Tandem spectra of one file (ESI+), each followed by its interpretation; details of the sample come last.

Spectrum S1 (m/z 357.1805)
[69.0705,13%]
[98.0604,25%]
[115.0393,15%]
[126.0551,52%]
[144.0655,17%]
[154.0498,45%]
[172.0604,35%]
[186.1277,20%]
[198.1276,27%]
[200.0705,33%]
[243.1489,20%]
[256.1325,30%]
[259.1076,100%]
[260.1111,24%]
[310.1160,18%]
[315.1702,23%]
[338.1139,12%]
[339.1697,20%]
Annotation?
Best ion formula, uncertain: C20H25N2O4+. It comes off at 625 s.
Peak assignments: 339.1697: C20H23N2O3+ (loss of H2O); 315.1702: C18H23N2O3+ (loss of C2H2O); 259.1076: C14H15N2O3+ (loss of C6H10O); 256.1325: C16H18NO2+ (loss of C4H7NO2); 243.1489: C15H19N2O+ (loss of C5H6O3); 200.0705: C12H10NO2+ (loss of C8H15NO2); 198.1276: C14H16N+ (loss of C6H9NO4); 186.1277: C13H16N+ (loss of C7H9NO4); 172.0604: C7H10NO4+ (loss of C13H15N); 154.0498: C7H8NO3+; 144.0655: C6H10NO3+; 126.0551: C6H8NO2+; 115.0393: C5H7O3+; 98.0604: C5H8NO+; 69.0705: C5H9+

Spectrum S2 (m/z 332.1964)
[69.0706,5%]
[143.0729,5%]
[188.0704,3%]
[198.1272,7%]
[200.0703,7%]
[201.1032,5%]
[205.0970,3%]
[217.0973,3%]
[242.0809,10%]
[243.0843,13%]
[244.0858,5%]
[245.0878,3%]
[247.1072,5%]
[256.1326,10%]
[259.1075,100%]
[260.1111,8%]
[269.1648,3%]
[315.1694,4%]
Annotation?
Best ion formula, uncertain: C18H26N3O3+. It comes off at 625 s.
Peak assignments: 259.1075: C14H15N2O3+ (loss of C4H11N); 256.1326: C16H18NO2+ (loss of C2H8N2O); 247.1072: C13H15N2O3+ (loss of C5H11N); 201.1032: C12H13N2O+ (loss of C6H13NO2); 200.0703: C12H10NO2+ (loss of C6H16N2O); 198.1272: C14H16N+ (loss of C4H10N2O3); 69.0706: C5H9+

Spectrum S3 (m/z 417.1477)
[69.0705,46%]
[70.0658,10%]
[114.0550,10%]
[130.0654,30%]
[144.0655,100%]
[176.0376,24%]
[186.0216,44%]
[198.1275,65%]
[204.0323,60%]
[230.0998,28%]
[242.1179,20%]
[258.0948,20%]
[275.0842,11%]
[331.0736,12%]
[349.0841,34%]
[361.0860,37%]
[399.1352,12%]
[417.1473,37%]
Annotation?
Precursor loses C4H8 to 361.0860, C5H8 to 349.0841. Tentative formulas, best first: C21H25N2O5S+ (score 0.88, explains 100%); C15H26N2NaO10+ (score 0.11, explains 96%). Top candidate: [M+H]+ of C21H24N2O5S. Assuming C21H25N2O5S+: main product ions: 399.1352 C21H23N2O4S+, 361.0860 C17H17N2O5S+, 349.0841 C16H17N2O5S+, 331.0736 C16H15N2O4S+, 275.0842 C14H15N2O2S+, 258.0948 C15H16NOS+, 242.1179 C15H16NO2+, 230.0998 C14H16NS+, 204.0323 C7H10NO4S+, 198.1275 C14H16N+, 186.0216 C7H8NO3S+, 176.0376 C6H10NO3S+, 144.0655 C6H10NO3+, 130.0654 C9H8N+, 114.0550 C5H8NO2+, 70.0658 C4H8N+, 69.0705 C5H9+. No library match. It comes off at 625 s.

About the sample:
Organisms in the study include: Maribacter ulvicola strain DSM 15366, Algoriphagus sp. PR1, Zobellia uliginosa, Labrenzia sp. 011
Study design: Marine bacteria were cultured in marine broth and extracted by solid-phase extraction with stepwise methanol elution (20, 50, 100%). The data are for metabolite profiling of the extracts, with no defined comparison.
Preparation in this study: Cultures in marine broth; SPE extraction eluted with 20, 50 and 100% methanol; analysed by high-resolution ESI LC-MS/MS.
Extract: SPE with methanol steps (20, 50, 100%)
Medium: marine broth
Project: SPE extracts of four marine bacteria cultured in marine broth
Tags: Marine bacteria
